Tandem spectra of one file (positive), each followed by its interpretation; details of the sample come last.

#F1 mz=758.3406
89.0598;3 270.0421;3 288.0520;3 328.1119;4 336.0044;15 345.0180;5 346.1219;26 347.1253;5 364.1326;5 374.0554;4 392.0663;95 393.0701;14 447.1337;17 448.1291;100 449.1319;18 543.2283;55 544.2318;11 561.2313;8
Not annotated. Retention time: 323 s.

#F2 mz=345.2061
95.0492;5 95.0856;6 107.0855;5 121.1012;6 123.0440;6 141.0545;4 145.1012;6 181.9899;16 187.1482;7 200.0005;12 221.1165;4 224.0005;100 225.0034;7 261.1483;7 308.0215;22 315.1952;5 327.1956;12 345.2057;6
Ion C21H29O4+, likely [M+H]+ of C21H28O4; structure open. Retention time: 323 s.

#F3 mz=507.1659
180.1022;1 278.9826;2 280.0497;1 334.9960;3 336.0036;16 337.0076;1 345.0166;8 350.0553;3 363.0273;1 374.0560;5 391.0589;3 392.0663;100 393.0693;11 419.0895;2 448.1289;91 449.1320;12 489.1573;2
Unassigned. Retention time: 324 s.

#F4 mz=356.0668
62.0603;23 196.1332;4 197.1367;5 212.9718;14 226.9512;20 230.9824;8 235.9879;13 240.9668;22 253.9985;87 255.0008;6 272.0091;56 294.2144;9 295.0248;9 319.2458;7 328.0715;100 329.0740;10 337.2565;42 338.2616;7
Losses from the precursor: CO to 328.0715. Low-mass fragments fit 62.0603 C2H8NO+. Retention time: 324 s.

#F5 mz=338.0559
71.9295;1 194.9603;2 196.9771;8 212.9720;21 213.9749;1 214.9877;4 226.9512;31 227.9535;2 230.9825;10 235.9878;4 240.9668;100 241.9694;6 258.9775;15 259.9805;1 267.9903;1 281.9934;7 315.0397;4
Likely inorganic or metal-containing ion. (p = 0.80). Retention time: 325 s.

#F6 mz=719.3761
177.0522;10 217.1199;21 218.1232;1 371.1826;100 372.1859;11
Ion formula probably C40H56NaO10+. (p = 0.72). Retention time: 326 s.
Fragment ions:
371.1826 = C20H28NaO5+
217.1199 = C12H18NaO2+
177.0522 = C8H10NaO3+

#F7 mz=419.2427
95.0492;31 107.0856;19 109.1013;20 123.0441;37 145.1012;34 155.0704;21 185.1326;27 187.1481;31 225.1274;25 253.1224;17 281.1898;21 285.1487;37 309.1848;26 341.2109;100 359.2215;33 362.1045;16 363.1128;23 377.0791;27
Ion formula probably C24H35O6+. (p = 0.63). Retention time: 326 s.
Fragment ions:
359.2215 = C22H31O4+ loss of C2H4O2
341.2109 = C22H29O3+ loss of C2H6O3
309.1848 = C21H25O2+
285.1487 = C18H21O3+
281.1898 = C20H25O+
225.1274 = C16H17O+
187.1481 = C14H19+
185.1326 = C14H17+
155.0704 = C8H11O3+
145.1012 = C11H13+
123.0441 = C7H7O2+
109.1013 = C8H13+
107.0856 = C8H11+
95.0492 = C6H7O+

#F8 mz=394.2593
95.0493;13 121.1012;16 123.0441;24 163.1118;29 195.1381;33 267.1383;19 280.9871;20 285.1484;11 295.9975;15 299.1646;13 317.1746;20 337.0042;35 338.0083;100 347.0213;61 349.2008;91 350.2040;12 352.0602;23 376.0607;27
Composition C22H36NO5+; not identified further. Retention time: 327 s.

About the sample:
Mass spectrometer: Q Exactive
Sample: material: altertoxin II; method: C18 reverse phase, positive ESI, Q Exactive; run type: standard; extract: ethyl acetate
Study: Chemical and Genetic Fungal Diversity
Keywords: LCMS, ALTERNARIA
